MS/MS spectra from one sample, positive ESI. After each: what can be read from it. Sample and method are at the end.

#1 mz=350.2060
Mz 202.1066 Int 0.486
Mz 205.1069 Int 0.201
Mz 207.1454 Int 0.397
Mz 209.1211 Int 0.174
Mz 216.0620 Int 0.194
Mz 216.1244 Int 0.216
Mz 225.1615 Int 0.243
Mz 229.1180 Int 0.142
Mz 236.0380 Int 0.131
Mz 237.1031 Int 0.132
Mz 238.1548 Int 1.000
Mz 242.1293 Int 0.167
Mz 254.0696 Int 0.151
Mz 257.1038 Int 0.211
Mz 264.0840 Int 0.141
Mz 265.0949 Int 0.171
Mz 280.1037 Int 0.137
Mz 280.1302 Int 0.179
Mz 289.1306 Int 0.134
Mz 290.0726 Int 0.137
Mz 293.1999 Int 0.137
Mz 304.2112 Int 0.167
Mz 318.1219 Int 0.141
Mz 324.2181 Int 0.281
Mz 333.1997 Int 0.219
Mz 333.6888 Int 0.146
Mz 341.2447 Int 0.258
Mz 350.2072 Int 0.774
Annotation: Tentative formulas, best first: C18H28N3O4+ 0.19. tR 3.2 min.

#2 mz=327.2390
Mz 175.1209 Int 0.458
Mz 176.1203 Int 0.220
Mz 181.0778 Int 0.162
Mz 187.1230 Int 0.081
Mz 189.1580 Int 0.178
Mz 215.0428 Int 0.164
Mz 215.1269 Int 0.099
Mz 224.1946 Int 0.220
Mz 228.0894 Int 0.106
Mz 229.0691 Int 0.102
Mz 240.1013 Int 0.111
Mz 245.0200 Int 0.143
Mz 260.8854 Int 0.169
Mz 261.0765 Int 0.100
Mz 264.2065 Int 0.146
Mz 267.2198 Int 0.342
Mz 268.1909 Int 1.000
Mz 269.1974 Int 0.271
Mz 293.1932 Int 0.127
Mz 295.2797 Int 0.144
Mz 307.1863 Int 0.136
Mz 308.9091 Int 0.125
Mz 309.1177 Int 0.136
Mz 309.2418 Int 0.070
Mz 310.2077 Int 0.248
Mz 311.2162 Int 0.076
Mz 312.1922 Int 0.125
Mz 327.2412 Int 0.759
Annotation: Tentative formulas, best first: C16H31N4O3+ 0.09. tR 4.1 min.

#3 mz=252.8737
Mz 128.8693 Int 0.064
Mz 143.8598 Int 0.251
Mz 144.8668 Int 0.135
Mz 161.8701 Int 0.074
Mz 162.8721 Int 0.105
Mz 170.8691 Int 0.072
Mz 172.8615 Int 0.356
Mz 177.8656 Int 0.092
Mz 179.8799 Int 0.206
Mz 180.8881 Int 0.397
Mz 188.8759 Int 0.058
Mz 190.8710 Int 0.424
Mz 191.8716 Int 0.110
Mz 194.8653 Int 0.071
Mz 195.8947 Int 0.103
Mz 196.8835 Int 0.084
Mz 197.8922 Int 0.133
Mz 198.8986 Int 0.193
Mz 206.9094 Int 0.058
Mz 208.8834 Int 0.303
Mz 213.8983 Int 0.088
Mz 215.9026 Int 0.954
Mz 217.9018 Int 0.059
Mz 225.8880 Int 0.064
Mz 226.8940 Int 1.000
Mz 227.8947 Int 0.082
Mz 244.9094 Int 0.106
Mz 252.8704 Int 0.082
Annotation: Likely inorganic or metal-containing ion. tR 0.3 min.

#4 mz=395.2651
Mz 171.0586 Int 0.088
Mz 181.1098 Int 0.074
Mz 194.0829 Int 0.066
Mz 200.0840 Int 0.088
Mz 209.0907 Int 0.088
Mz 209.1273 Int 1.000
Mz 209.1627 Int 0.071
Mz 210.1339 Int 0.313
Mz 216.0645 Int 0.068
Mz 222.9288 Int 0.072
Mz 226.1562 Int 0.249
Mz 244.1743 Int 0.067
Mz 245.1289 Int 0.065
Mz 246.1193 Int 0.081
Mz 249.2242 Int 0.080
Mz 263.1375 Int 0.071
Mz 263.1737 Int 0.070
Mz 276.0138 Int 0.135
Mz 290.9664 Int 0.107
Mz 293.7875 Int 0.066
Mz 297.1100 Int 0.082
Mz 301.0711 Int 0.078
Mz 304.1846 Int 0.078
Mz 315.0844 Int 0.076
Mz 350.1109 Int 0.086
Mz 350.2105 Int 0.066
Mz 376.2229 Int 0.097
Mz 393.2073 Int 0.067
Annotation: Ion formula probably C20H35N4O4+. tR 3.3 min.
Peak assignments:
m/z 209.1273 C11H17N2O2+
m/z 216.0645 C12H10NO3+
m/z 263.1375 C14H19N2O3+

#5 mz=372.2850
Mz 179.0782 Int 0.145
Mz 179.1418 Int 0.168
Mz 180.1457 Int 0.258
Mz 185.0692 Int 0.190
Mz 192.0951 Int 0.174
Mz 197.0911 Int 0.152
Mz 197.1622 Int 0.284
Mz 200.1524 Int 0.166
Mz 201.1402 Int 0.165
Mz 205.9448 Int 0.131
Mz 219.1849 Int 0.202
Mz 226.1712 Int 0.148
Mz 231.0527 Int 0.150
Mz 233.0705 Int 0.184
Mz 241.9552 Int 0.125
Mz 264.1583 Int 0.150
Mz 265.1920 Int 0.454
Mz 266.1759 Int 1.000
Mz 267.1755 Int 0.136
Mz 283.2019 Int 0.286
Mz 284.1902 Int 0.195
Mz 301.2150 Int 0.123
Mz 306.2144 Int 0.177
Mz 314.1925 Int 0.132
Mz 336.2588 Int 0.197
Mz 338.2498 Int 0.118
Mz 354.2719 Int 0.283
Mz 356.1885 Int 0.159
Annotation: Tentative formulas, best first: C19H38N3O4+ 0.26. tR 4.0 min.

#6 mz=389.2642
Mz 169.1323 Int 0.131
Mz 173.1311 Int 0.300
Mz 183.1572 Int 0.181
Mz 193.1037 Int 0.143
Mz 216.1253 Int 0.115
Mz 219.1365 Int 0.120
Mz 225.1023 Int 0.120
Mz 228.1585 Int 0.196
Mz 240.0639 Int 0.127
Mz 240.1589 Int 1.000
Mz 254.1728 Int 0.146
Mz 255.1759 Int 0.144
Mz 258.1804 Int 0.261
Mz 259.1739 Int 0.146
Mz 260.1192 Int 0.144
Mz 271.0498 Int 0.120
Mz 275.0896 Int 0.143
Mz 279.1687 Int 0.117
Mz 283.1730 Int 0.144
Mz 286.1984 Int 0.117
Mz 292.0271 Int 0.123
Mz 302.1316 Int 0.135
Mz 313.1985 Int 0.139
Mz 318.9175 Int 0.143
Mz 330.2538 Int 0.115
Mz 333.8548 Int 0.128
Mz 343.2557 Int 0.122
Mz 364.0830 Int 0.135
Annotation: Ion formula probably C19H37N2O6+. tR 4.4 min.

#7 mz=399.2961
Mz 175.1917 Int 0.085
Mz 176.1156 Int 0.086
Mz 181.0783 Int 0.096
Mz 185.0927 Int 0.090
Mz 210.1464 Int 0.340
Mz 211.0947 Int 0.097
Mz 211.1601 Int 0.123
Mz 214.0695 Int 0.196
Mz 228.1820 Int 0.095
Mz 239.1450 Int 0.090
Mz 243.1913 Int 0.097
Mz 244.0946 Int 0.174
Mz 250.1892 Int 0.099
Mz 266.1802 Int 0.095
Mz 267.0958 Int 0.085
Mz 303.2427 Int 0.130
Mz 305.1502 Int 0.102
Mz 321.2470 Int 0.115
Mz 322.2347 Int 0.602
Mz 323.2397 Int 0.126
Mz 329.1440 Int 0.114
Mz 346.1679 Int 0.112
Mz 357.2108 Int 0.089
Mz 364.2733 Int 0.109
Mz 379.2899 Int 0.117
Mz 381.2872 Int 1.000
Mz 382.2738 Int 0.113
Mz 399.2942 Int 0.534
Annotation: Ion formula probably C20H39N4O4+. This scan alone may not settle the call. tR 4.4 min.
Peak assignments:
m/z 175.1917 C8H23N4+
m/z 185.0927 C8H13N2O3+
m/z 210.1464 C10H18N4O+•
m/z 303.2427 C19H31N2O+ (loss of CH8N2O3)
m/z 322.2347 C17H30N4O2+•
m/z 381.2872 C20H37N4O3+ (loss of H2O)
m/z 399.2942 precursor

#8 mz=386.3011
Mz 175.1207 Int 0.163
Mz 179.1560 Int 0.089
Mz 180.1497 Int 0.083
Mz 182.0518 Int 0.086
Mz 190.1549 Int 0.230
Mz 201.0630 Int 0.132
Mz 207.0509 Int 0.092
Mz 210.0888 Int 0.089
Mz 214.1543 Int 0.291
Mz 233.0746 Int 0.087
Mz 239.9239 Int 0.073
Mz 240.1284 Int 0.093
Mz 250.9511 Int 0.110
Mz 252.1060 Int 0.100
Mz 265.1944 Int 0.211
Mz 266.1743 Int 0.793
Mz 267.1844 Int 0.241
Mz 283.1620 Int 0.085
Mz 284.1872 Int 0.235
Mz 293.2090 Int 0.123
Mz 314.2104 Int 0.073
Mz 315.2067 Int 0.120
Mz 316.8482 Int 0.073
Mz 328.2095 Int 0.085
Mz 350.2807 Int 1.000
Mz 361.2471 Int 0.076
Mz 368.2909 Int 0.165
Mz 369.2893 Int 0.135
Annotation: Losses from the precursor: H2O to 368.2909, 2 H2O to 350.2807. Tentative formulas, best first: C20H40N3O4+ 0.46. tR 4.0 min.

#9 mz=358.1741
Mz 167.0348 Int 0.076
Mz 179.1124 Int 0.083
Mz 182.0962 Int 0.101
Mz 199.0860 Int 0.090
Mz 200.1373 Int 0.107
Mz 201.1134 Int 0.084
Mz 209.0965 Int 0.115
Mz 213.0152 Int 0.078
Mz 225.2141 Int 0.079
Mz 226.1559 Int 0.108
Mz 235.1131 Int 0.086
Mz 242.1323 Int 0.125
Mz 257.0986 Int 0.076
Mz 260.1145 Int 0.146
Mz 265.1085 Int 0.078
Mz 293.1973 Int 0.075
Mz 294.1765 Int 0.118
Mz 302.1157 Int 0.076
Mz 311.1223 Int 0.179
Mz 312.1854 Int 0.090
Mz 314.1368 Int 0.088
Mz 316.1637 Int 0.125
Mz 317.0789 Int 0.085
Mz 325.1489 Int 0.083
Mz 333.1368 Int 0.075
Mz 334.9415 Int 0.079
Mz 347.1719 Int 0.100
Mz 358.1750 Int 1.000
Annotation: Losses from the precursor: C2H2O to 316.1637. tR 2.9 min.

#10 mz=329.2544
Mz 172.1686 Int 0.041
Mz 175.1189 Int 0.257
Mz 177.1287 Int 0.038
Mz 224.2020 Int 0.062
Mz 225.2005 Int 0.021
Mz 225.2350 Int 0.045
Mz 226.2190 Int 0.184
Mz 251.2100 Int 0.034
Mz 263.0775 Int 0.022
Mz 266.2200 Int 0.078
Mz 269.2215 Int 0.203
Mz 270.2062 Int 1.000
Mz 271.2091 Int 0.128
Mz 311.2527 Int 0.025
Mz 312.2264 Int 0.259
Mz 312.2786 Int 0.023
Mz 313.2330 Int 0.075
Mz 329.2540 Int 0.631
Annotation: Ion C16H33N4O3+, likely [M+H]+ of C16H32N4O3; structure open. This scan alone may not settle the call. tR 4.5 min.
Peak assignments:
m/z 172.1686 C10H22NO+
m/z 175.1189 C6H15N4O2+
m/z 269.2215 C15H29N2O2+ (loss of CH4N2O)
m/z 270.2062 C15H28NO3+ (loss of CH5N3)
m/z 312.2264 C16H30N3O3+ (loss of NH3)
m/z 329.2540 precursor

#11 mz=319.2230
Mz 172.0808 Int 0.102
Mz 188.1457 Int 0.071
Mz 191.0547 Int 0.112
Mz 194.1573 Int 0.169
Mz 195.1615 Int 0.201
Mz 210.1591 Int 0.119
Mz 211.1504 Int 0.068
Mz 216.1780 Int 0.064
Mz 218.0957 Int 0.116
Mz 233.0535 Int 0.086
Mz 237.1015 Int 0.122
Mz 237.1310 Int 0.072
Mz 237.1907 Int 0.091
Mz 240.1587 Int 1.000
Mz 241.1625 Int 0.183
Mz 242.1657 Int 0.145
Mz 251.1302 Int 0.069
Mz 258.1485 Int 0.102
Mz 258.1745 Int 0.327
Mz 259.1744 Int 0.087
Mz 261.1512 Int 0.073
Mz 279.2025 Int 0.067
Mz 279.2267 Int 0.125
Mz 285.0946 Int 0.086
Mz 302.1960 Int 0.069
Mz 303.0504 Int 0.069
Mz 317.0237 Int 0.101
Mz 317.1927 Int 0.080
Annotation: Ion formula probably C15H31N2O5+. tR 3.8 min.

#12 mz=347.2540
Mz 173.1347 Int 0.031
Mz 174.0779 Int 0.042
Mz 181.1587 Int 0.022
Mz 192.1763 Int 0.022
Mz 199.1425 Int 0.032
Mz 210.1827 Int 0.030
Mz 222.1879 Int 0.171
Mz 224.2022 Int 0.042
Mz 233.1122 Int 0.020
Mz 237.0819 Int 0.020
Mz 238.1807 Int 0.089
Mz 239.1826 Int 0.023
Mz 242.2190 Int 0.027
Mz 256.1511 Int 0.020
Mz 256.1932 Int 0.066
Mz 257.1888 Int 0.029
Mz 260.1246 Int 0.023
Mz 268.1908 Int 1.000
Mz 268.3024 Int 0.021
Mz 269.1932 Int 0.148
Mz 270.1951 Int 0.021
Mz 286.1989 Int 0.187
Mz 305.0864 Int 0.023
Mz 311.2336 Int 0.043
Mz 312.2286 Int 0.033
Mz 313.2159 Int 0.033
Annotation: Tentative formulas, best first: C17H35N2O5+ 0.38. tR 4.6 min.

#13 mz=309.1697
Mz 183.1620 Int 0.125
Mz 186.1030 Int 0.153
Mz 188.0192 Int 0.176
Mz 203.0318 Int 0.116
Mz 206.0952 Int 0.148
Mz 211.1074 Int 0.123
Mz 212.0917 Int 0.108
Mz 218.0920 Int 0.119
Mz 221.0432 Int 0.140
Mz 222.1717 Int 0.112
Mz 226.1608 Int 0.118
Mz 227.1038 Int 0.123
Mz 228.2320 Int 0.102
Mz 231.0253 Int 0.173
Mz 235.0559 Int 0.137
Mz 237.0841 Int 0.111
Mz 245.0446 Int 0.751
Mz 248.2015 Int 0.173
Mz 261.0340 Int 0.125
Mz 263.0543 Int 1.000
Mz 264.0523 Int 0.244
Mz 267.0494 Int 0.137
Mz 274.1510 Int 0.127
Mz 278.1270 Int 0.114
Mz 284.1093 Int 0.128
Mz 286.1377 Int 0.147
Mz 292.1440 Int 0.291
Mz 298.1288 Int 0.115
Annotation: Ion formula probably C17H25O5+. This ion alone may not settle the call. Much of the strong signal is not assigned to this ion. tR 4.7 min.

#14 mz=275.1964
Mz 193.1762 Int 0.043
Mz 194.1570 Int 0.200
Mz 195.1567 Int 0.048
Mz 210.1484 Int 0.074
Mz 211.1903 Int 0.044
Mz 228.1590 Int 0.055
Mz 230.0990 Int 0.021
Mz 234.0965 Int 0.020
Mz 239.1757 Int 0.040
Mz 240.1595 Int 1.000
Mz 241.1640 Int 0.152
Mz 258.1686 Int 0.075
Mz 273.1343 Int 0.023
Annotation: Ion C13H27N2O4+, likely [M+NH4]+ of C13H23NO4; structure open. Class: Carboxylic acids and derivatives. tR 3.7 min.
Peak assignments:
m/z 210.1484 C12H20NO2+ (loss of CH7NO2)
m/z 228.1590 C12H22NO3+ (loss of CH5NO)
m/z 240.1595 C13H22NO3+ (loss of H2O + NH3)
m/z 258.1686 C13H24NO4+ (loss of NH3)

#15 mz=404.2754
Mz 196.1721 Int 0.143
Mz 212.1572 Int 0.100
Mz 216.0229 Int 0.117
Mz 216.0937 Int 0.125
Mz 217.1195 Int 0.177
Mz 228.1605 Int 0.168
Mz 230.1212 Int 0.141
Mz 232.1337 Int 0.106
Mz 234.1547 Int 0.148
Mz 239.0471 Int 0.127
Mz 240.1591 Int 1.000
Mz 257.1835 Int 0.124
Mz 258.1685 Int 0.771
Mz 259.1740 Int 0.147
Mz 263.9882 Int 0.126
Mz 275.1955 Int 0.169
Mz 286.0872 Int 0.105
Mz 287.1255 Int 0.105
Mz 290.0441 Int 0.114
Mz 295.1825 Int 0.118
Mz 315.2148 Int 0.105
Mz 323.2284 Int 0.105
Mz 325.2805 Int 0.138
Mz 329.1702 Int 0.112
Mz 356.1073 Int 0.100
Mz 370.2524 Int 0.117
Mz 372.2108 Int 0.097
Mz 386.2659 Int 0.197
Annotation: Losses from the precursor: H2O to 386.2659. Tentative formulas, best first: C19H38N3O6+ 0.34. tR 3.5 min.

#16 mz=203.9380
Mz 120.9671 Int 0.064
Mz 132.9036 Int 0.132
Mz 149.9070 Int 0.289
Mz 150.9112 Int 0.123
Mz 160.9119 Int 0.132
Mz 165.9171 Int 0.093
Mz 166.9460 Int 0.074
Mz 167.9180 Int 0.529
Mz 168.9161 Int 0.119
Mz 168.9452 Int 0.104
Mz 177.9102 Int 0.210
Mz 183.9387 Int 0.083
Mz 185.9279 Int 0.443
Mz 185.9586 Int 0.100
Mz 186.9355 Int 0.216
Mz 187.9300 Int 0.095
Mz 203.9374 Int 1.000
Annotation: Likely inorganic or metal-containing ion. tR 0.3 min.

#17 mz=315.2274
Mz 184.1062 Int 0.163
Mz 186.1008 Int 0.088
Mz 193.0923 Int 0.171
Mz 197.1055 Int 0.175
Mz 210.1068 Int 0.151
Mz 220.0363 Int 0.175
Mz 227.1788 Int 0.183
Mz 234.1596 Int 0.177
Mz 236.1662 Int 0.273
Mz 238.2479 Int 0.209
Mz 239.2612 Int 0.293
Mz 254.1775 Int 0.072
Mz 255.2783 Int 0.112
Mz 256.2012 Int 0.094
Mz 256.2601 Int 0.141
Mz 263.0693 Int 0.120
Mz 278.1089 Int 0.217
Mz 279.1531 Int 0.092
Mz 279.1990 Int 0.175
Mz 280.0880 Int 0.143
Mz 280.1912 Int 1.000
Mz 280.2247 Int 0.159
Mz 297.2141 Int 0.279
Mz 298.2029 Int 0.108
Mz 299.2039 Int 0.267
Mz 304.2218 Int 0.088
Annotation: Ion formula probably C16H31N2O4+. Much of the strong signal is not assigned to this ion. tR 4.5 min.

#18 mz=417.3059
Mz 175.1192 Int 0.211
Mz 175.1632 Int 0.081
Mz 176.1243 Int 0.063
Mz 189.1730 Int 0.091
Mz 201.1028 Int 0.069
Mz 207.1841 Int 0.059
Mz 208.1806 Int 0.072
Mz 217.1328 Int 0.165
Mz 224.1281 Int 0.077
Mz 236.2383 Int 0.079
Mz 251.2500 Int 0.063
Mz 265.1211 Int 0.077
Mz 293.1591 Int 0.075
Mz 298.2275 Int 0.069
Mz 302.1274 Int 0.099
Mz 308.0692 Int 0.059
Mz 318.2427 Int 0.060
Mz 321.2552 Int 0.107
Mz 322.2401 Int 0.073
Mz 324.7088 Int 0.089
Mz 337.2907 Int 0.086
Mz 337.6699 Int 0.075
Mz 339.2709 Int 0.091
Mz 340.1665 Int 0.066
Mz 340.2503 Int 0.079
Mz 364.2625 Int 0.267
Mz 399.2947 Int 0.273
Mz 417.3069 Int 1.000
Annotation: Ion formula probably C20H41N4O5+. This ion alone may not settle the call. tR 4.7 min.

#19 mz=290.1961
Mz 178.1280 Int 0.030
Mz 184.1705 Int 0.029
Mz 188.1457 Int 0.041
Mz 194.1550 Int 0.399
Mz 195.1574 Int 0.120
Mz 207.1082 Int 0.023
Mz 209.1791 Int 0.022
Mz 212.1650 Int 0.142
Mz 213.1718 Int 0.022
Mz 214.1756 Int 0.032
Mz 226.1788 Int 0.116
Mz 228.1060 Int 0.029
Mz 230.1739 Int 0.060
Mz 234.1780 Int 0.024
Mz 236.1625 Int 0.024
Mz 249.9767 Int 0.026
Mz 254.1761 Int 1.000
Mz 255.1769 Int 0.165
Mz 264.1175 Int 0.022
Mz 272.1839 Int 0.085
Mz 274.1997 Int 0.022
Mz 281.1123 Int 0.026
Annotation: Ion formula probably C14H28NO5+. This scan alone may not settle the call. tR 4.6 min.
Peak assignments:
m/z 212.1650 C12H22NO2+ (loss of C2H6O3)
m/z 230.1739 C12H24NO3+ (loss of C2H4O2)
m/z 254.1761 C14H24NO3+ (loss of 2 H2O)

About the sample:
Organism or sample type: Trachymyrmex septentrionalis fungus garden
MS platform: maXis
Study design: Fungus garden samples from the ant Trachymyrmex septentrionalis were collected at several sites and extracted for untargeted LC-MS/MS. The data serve as a test set for the Network Annotation Propagation tool, with no experimental comparison.
This injection: material: fungus garden; extract: dichloromethane/methanol; method: C18 reversed phase, ESI, maXis Q-TOF
Project: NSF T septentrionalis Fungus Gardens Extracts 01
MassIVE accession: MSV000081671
